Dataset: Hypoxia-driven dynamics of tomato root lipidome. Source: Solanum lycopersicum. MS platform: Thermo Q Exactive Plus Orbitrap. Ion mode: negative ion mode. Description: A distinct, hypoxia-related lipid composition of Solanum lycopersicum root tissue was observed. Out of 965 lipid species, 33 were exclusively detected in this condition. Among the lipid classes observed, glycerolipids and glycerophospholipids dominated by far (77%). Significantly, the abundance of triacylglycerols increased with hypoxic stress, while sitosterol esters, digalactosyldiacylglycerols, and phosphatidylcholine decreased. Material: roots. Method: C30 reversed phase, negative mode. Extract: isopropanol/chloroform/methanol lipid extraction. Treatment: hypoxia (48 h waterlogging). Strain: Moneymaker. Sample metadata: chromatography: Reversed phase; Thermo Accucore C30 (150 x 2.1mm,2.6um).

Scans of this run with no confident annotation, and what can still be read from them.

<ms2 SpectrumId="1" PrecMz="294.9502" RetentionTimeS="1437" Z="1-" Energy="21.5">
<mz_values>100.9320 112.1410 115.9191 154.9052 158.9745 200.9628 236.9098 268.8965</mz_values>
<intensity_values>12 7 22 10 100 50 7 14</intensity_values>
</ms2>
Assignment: Reads as inorganic or metal-containing ion.

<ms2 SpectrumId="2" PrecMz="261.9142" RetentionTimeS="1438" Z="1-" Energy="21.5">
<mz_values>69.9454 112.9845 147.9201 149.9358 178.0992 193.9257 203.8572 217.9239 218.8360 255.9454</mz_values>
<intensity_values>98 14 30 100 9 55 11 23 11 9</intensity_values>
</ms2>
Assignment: Reads as inorganic or metal-containing ion.

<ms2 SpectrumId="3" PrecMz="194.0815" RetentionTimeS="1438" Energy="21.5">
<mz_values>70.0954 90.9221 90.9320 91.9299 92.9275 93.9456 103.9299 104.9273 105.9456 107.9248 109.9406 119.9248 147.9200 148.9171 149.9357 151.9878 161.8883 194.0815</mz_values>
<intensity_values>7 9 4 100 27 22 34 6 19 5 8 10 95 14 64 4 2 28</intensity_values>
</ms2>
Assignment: Reads as inorganic or metal-containing ion. The spectrum may be mixed.

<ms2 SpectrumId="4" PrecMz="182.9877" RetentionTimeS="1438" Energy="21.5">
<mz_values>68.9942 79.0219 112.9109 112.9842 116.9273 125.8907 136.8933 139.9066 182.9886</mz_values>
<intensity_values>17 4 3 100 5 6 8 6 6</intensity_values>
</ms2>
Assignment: Reads as inorganic or metal-containing ion.

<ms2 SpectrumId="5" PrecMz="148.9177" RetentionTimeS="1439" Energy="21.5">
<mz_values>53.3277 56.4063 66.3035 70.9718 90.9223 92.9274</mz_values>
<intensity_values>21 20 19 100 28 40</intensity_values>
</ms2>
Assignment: Reads as inorganic or metal-containing ion. A better scan would help confirm this.

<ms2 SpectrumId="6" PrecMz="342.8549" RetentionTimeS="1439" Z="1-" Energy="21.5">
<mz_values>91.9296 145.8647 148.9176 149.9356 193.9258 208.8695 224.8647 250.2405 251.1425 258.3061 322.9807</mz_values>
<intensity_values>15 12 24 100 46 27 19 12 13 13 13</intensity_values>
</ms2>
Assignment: Reads as inorganic or metal-containing ion.

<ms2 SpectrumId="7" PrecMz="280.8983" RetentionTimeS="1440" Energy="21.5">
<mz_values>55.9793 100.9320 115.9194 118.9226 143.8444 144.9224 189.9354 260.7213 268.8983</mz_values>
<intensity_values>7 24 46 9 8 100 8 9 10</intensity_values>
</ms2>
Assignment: Reads as inorganic or metal-containing ion.

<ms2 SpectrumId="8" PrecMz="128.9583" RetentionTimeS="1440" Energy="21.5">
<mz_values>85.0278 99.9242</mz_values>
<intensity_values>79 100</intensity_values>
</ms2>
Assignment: Reads as inorganic or metal-containing ion. A better scan would help confirm this. The spectrum may be mixed.

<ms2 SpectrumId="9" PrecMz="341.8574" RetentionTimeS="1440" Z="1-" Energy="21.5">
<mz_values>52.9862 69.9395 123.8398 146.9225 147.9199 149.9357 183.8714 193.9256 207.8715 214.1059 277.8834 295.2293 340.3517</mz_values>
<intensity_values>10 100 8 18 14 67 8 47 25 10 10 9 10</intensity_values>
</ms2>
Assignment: Reads as inorganic or metal-containing ion.

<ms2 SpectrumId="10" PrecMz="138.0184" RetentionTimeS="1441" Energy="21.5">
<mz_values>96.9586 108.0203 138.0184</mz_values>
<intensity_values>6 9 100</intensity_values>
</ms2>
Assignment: Reads as inorganic or metal-containing ion. A better scan would help confirm this.

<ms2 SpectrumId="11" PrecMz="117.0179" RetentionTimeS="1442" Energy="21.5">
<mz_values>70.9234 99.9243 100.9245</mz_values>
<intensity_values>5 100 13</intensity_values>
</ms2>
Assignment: Reads as inorganic or metal-containing ion. The spectrum may be mixed.

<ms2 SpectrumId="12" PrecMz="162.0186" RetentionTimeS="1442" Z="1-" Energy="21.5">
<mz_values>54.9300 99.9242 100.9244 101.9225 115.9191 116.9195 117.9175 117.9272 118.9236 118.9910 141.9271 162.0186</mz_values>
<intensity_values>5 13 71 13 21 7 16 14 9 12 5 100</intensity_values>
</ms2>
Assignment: Reads as inorganic or metal-containing ion. The spectrum may be mixed.

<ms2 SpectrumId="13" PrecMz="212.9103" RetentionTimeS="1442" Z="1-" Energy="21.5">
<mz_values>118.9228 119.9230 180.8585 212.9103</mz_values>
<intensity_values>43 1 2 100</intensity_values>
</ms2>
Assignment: Reads as inorganic or metal-containing ion.

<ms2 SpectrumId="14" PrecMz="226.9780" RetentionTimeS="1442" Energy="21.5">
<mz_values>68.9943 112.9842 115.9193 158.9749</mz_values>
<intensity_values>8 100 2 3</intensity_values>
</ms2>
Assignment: Reads as inorganic or metal-containing ion. A better scan would help confirm this.

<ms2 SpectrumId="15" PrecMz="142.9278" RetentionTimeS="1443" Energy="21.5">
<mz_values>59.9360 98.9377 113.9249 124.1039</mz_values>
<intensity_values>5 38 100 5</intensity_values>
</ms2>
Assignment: Reads as inorganic or metal-containing ion.
